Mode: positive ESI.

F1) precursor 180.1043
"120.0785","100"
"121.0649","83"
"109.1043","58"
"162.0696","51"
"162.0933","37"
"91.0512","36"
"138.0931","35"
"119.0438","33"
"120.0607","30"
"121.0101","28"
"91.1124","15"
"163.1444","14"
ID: Neutral losses: H2O to 162.0933, C2H2O to 138.0931. Low-mass fragments fit 138.0931 C8H12NO+. Formula: undetermined. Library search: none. Retention 2.0 min.

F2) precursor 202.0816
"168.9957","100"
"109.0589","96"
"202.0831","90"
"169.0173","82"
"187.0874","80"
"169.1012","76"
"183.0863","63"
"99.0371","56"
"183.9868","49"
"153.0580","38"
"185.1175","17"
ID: Best ion formula, uncertain: C10H13NNaO2+. This ion alone may not settle the call. Retention 2.1 min.

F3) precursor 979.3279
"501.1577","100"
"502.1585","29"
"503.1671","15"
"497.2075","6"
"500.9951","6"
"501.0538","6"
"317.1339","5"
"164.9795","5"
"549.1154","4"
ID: Best ion formula, uncertain: C40H60NaO26+. This ion alone may not settle the call. (p = 0.62). Retention 2.3 min.
Assigned peaks: 549.1154 C14H29O22+

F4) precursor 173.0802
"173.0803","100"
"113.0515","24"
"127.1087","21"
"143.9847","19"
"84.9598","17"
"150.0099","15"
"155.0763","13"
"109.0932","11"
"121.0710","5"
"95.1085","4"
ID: Best ion formula, uncertain: C8H13O4+. This scan alone may not settle the call. Retention 2.5 min.

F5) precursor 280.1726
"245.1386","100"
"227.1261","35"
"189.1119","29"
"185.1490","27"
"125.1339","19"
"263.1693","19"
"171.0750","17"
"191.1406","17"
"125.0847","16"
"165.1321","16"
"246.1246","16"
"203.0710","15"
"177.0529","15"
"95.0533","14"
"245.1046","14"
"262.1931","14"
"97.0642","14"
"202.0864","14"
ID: Ion formula C12H26NO6+; adduct and structure open. This scan alone may not settle the call. Retention 3.0 min.

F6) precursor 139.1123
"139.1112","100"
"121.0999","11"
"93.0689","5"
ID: Best ion formula, uncertain: C9H15O+. This ion alone may not settle the call. (p = 0.52). Retention 3.2 min.
Assigned peaks: 93.0689 C7H9+; 121.0999 C9H13+; 139.1112 C9H15O+ (precursor)

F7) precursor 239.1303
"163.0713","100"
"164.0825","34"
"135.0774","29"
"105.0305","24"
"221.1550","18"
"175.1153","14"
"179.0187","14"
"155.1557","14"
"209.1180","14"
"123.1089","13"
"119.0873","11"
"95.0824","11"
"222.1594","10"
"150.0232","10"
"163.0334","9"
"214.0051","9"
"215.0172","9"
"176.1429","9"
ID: Neutral losses: CH2O2 + H2O to 175.1153. Formula: undetermined. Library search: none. Retention 3.6 min.

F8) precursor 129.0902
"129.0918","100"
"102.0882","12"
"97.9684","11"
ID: Best ion formula, uncertain: C7H13O2+. May be an in-source fragment. Retention 3.9 min.

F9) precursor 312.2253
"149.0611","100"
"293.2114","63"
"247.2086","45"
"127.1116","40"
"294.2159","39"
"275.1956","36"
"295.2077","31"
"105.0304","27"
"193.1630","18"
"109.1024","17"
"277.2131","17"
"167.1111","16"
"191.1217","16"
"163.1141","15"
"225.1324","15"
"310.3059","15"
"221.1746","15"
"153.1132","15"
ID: Neutral losses: H2O to 294.2159. Low-mass fragments fit 109.1024 C8H13+. Formula: undetermined. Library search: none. Retention 5.8 min.

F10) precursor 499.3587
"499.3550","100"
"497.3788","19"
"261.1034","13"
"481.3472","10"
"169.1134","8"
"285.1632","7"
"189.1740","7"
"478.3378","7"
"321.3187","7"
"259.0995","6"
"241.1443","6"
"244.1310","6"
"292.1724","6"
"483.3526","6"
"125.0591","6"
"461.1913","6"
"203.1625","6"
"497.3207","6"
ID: Best ion formula, uncertain: C26H52NaO7+. This ion alone may not settle the call. Retention 7.6 min.

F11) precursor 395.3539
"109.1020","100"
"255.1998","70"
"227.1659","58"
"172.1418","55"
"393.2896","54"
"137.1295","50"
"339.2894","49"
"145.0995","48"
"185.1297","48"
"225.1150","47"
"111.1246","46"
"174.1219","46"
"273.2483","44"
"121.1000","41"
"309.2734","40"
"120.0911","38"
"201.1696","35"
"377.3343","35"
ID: Low-mass fragments fit 174.1219 C7H16N3O2+, 109.1020 C8H13+. Formula: undetermined. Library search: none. Retention 7.8 min.

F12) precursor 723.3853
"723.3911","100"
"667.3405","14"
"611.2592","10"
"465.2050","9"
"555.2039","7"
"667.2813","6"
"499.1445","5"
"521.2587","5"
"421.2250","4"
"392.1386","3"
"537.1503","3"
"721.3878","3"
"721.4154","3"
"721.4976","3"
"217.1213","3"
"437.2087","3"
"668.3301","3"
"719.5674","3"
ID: Ranked ion formulas (unconfirmed): C45H55O8+, score 0.14. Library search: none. Retention 8.5 min.

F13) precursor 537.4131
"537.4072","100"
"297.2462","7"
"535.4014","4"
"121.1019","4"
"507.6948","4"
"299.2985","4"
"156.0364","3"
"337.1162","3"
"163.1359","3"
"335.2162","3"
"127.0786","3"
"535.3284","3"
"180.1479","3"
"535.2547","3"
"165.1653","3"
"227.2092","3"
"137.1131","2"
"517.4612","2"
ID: Low-mass fragments fit 165.1653 C12H21+, 121.1019 C9H13+. Formula: undetermined. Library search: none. Retention 9.2 min.

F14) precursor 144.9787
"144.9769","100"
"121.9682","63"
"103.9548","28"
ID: Reads as inorganic or metal-containing ion. This scan alone may not settle the call. (p = 0.77). Retention 9.5 min.

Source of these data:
Organism: Homo sapiens
Acquired on: maXis
Study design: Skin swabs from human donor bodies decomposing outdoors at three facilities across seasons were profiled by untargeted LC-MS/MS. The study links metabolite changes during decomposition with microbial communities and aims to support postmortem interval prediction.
Run details: material: skin swab; extract: 80% methanol; treatment: decomposition of donor body outdoors; method: reverse phase C18, positive ESI, maXis II; clinical group: deceased
Dataset: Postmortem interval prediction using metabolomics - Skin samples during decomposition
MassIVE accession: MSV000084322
